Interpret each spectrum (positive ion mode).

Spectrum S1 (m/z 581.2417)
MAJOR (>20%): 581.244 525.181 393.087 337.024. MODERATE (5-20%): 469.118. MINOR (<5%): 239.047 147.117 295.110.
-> Losses from the precursor: C4H8 to 525.181. Low-mass fragments fit 147.117 C11H15+. Candidate ion formulas, none certain: C29H43O8P2+ (100% of fragment height). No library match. Observed at 7.9 min.

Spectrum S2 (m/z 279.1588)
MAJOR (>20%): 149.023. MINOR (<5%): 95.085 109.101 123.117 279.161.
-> Tentatively Dibutyl phthalate, CCCCOC(=O)c1ccccc1C(=O)OCCCC or a related isomer (C16H22O4, [M+H]+). Observed at 8.5 min.
Peaks: 279.161 precursor; 149.023 C8H5O3+
Structure candidates for C16H22O4 [M+H]+, most likely first: Dibutyl phthalate, CCCCOC(=O)c1ccccc1C(=O)OCCCC: 52%; Diisobutyl phthalate, CC(C)COC(=O)c1ccccc1C(=O)OCC(C)C: 7%; MEHP, CCCCC(CC)COC(=O)c1ccccc1C(=O)O: 5%; other: 36%

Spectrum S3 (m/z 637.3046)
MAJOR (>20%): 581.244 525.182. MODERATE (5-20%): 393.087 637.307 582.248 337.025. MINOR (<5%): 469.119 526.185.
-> Tentative composition C33H51O8P2+. Another ion of the same compound would help confirm this. Observed at 7.8 min.
Peaks: 637.307 precursor; 581.244 C29H43O8P2+; 525.182 C25H35O8P2+; 469.119 C21H27O8P2+; 393.087 C15H23O8P2+

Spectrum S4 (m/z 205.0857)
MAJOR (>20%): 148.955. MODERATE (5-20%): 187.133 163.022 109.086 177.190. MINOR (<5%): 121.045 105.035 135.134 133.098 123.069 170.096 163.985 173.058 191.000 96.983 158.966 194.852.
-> Tentative composition C12H13O3+. A better scan would help confirm this. Much of the strong signal is not assigned to this ion. Observed at 8.4 min.

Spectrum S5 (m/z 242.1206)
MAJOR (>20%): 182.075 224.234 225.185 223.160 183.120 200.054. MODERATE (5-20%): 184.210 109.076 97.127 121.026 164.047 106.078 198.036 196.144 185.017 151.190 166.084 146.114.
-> Tentative composition C12H20NO2S+. Much of the strong signal is not assigned to this ion. Observed at 8.5 min.

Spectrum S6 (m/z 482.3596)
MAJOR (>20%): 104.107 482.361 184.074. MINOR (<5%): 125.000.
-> Likely the lipid LPC O-16:0 (C24H52NO6P, [M+H]+). Observed at 8.2 min.
Peaks: 482.361 precursor; 184.074 C5H15NO4P+; 125.000 C2H6O4P+; 104.107 C5H14NO+

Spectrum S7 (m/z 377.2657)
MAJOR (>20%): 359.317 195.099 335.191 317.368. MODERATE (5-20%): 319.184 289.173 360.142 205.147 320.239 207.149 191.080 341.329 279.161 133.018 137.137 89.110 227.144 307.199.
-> Tentative composition C21H38NaO4+. Another ion of the same compound would help confirm this. Observed at 8.6 min.

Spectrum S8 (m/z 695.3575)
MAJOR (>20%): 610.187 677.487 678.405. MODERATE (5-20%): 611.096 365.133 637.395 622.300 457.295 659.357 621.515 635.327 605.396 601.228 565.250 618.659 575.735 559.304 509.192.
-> Tentative composition C35H57N2O8P2+. Another ion of the same compound would help confirm this. Much of the strong signal is not assigned to this ion. Observed at 8.1 min.

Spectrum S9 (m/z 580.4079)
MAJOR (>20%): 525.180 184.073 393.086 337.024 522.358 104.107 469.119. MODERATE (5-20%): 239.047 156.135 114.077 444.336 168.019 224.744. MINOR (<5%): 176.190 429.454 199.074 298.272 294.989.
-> Tentative composition C28H59N3O7P+. A better scan would help confirm this. Much of the strong signal is not assigned to this ion. Observed at 7.8 min.

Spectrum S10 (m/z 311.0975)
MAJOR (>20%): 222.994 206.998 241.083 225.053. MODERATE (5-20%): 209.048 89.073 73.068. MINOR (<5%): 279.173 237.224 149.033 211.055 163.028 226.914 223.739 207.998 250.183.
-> Likely siloxane background ion. A better scan would help confirm this. Observed at 8.2 min.

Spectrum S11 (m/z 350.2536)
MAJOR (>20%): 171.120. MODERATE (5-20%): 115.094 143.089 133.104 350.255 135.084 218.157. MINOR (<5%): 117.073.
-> Candidate ion formulas, none certain: C18H40NOS2+ (79% of fragment height). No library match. Observed at 8.5 min.

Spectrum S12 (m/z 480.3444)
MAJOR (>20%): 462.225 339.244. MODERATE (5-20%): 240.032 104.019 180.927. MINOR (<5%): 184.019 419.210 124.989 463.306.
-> Ion formula C24H51NO6P+; adduct and structure open. A better scan would help confirm this. Much of the strong signal is not assigned to this ion. Observed at 8.2 min.

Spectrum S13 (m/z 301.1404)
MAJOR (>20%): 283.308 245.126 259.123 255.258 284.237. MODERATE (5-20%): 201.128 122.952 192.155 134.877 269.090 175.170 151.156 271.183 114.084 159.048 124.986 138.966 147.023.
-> Ion formula C16H22NaO4+; adduct and structure open. Another ion of the same compound would help confirm this. Observed at 8.3 min.

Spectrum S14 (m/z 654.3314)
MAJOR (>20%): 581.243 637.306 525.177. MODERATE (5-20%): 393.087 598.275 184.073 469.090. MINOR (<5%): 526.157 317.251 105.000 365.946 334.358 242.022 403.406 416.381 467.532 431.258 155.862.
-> Tentative composition C33H54NO8P2+. Observed at 7.8 min.
Peaks: 637.306 C33H51O8P2+; 581.243 C29H43O8P2+; 393.087 C15H23O8P2+; 184.073 C5H15NO4P+
Structure candidates for C33H50O8P2 [M+NH4]+, most likely first: CC(C)(C)c1ccc(OP2(=O)OCC3(CO2)COP(=O)(Oc2ccc(C(C)(C)C)cc2C(C)(C)C)OC3)c(C(C)(C)C)c1: 33%; other: 67%

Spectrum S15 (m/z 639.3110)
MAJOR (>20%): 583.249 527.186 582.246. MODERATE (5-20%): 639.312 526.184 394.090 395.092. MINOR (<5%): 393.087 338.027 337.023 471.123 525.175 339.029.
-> Losses from the precursor: C4H8 to 583.249. Candidate ion formulas, none certain: C31H47N2O12+ (68% of fragment height). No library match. Observed at 7.9 min.

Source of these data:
Mass spectrometer: LTQ Velos ETD
Run type: pooled QC
Method: LC-MS/MS lipidomics positive mode
Study: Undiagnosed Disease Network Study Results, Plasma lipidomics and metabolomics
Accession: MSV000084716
